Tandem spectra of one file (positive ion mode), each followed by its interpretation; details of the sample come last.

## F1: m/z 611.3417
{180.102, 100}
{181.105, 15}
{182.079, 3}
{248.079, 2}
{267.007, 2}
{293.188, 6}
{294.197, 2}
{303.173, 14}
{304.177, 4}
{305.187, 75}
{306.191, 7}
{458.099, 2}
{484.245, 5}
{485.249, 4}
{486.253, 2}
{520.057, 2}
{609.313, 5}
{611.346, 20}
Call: Ion C33H47N4O7+, likely [M+H]+ of C33H46N4O7; structure open. A better scan would help confirm this. Eluted at 3.3 min.

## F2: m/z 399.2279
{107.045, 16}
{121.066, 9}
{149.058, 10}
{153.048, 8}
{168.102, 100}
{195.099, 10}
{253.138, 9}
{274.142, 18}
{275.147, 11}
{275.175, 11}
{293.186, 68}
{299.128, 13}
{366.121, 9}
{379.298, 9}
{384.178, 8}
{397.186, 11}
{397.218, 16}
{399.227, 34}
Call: Ion C23H31N2O4+, likely [M+H]+ of C23H30N2O4; structure open. A better scan would help confirm this. Eluted at 3.3 min.

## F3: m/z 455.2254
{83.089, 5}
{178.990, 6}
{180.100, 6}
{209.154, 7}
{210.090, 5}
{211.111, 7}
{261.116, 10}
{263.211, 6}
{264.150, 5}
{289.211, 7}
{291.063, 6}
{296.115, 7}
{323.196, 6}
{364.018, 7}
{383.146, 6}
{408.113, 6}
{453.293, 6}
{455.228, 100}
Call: Ion formula probably C21H36NaO9+. This ion alone may not settle the call. Eluted at 3.5 min.

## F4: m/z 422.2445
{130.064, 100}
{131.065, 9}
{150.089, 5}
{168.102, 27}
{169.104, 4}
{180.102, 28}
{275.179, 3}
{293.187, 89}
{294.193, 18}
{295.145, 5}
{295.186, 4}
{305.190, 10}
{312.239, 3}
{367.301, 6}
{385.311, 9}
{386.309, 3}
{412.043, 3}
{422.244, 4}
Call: Ion C25H32N3O3+, likely [M+H]+ of C25H31N3O3; structure open. Eluted at 3.6 min.

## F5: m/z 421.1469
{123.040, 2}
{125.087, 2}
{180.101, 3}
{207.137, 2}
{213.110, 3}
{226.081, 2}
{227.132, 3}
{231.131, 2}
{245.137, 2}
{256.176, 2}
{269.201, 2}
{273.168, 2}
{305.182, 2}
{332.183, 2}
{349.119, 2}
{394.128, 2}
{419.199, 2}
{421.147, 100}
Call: Ion formula C19H26NaO9+; adduct and structure open. This ion alone may not settle the call. Eluted at 3.3 min.

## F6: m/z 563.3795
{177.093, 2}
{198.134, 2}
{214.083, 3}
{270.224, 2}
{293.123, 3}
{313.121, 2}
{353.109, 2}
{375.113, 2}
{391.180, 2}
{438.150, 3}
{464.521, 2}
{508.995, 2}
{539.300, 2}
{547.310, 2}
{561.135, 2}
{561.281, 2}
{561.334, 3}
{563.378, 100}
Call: Ion formula probably C27H56NaO10+. This ion alone may not settle the call. Eluted at 3.8 min.

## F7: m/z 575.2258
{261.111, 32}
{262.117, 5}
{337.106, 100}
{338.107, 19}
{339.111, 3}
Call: Ion formula probably C31H36NaO9+. Eluted at 3.4 min.

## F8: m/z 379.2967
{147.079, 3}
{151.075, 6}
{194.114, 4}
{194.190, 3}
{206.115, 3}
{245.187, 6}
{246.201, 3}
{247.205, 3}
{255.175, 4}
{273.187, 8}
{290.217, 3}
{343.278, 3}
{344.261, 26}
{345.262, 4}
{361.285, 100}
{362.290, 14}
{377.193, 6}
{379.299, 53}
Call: Candidate ion formulas, none certain: C22H39N2O3+ (56% of fragment height). Top candidate: [M+H]+ of C22H38N2O3. If C22H39N2O3+: main product ions: 361.285 C22H37N2O2+, 151.075 C9H11O2+. Mass differences fit H2O to 361.285. Eluted at 3.5 min.

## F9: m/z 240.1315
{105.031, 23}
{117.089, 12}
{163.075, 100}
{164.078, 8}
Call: Candidate ion formulas, none certain: C11H18N3O3+ (75% of fragment height). Eluted at 3.4 min.

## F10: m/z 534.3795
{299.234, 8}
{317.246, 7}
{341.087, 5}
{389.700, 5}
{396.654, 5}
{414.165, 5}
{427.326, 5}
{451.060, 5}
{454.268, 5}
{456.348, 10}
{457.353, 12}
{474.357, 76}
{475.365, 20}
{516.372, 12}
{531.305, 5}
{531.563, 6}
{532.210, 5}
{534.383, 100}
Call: Candidate ion formulas, none certain: C31H52NO6+ (48% of fragment height). Mass differences fit C2H4O2 to 474.357. Eluted at 3.4 min.

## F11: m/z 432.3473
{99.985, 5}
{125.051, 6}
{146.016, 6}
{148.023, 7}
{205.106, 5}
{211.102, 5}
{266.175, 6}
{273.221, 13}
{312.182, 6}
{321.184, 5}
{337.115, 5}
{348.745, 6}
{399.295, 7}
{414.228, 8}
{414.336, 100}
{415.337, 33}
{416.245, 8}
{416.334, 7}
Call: Fragments: 414.336 C27H44NO2+, 273.221 C19H29O+, 266.175 C15H24NO3+. Ion formula probably C27H46NO3+. Eluted at 3.3 min.

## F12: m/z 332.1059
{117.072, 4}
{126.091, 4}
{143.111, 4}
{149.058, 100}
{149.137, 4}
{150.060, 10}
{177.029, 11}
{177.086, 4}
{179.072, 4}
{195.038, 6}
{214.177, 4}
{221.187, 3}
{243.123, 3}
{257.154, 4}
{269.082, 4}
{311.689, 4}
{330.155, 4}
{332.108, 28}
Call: Ion formula probably C12H24NNaO4PS+. This ion alone may not settle the call. Eluted at 3.6 min.

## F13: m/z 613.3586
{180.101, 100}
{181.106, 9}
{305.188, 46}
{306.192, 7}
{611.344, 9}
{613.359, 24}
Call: Ion formula probably C33H49N4O7+. Class: Tetrapyrroles and derivatives. Eluted at 3.4 min.

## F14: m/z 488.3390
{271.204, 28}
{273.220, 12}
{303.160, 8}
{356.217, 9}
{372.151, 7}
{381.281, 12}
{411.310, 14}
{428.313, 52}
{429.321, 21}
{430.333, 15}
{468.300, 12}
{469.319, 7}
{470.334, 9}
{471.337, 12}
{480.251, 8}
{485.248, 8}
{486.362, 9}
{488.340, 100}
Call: Candidate ion formulas, none certain: C29H46NO5+ (67% of fragment height). Eluted at 3.5 min.

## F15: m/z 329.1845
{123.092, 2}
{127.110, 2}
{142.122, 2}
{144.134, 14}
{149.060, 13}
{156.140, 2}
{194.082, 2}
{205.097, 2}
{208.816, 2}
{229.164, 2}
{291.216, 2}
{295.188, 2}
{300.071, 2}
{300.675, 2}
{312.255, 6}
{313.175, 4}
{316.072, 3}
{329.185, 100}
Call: Ion formula probably C17H26N2NaO3+. This ion alone may not settle the call. Eluted at 3.2 min.

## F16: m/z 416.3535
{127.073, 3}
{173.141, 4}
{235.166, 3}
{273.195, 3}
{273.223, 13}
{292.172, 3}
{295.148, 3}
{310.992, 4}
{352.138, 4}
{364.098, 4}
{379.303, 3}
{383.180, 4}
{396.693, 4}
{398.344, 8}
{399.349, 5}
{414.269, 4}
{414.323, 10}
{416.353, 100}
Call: Peaks explained: 398.344 C27H44NO+, 273.223 C19H29O+, 235.166 C15H23O2+, 127.073 C7H11O2+. Ion formula probably C27H46NO2+. Eluted at 3.6 min.

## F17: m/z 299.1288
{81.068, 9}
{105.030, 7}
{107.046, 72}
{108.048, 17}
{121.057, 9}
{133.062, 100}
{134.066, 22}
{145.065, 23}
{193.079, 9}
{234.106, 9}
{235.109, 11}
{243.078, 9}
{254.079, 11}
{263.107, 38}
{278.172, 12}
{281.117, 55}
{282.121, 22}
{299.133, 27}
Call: Fragments: 281.117 C18H17O3+, 263.107 C18H15O2+, 235.109 C17H15O+, 145.065 C10H9O+. Ion formula C18H19O4+; adduct and structure open. Some main peaks are unassigned, so the spectrum may be mixed. Eluted at 3.3 min.

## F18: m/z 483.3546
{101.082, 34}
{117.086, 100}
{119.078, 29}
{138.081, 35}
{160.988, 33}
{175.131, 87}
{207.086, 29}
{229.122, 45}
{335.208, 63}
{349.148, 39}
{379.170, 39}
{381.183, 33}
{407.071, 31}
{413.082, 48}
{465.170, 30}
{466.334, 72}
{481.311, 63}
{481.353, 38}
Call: Ion formula probably C24H51O9+. A better scan would help confirm this. Some main peaks are unassigned, so the spectrum may be mixed. Eluted at 3.6 min.

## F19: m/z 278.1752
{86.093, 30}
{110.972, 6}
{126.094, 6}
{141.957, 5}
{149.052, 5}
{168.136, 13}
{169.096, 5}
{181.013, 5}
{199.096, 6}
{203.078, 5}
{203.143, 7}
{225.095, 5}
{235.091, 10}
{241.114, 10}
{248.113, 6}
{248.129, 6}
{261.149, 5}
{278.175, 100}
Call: Ion formula C16H24NO3+; adduct and structure open. A better scan would help confirm this. Eluted at 3.2 min.

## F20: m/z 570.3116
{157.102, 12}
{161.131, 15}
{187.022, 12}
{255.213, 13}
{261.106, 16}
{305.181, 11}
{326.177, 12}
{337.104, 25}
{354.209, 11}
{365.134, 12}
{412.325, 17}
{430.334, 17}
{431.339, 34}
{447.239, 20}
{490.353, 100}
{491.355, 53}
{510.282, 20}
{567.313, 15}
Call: Mass differences fit SO3 to 490.353. Eluted at 3.4 min.

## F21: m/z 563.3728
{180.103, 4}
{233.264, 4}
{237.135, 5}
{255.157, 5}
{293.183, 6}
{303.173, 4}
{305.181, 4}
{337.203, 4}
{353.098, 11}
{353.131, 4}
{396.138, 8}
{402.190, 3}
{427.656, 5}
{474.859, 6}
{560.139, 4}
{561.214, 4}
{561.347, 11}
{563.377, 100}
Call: Ion formula probably C27H56NaO10+. This ion alone may not settle the call. Eluted at 3.7 min.

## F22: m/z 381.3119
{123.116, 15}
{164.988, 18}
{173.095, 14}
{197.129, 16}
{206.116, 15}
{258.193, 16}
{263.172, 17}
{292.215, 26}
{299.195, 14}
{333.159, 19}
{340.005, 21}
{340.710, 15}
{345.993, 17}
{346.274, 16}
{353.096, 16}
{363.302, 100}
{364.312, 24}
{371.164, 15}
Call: Ion formula probably C22H41N2O3+. A better scan would help confirm this. Eluted at 3.7 min.

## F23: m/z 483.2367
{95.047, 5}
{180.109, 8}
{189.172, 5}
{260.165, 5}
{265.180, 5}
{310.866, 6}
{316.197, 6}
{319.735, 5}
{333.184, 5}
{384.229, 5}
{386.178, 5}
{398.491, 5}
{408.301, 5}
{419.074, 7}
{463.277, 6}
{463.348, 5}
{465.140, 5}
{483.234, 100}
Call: Ion formula probably C26H36NaO7+. This ion alone may not settle the call. Eluted at 3.5 min.

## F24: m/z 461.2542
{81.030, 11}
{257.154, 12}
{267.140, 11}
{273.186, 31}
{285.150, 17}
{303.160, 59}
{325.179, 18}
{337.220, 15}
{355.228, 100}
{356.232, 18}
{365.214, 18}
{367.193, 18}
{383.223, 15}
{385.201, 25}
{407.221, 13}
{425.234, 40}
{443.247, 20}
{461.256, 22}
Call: Fragment formulas: 425.234 C26H33O5+, 385.201 C23H29O5+, 367.193 C23H27O4+, 355.228 C23H31O3+, 303.160 C18H23O4+, 273.186 C18H25O2+. Ion C26H37O7+, likely [M+H]+ of C26H36O7; structure open. Eluted at 3.5 min.

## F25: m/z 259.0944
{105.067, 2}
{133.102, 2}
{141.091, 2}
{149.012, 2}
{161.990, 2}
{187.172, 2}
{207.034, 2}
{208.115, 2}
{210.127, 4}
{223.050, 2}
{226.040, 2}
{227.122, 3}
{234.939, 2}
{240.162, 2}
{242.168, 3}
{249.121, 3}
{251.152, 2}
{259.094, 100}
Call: Ion formula probably C13H16NaO4+. A better scan would help confirm this. Eluted at 3.5 min.

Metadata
Sample origin: Homo sapiens
MS platform: maXis
Study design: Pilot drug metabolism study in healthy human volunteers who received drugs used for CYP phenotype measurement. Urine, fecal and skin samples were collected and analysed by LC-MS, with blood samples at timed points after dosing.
Clinical group: healthy
Material: feces
Study: DrugMetabolism
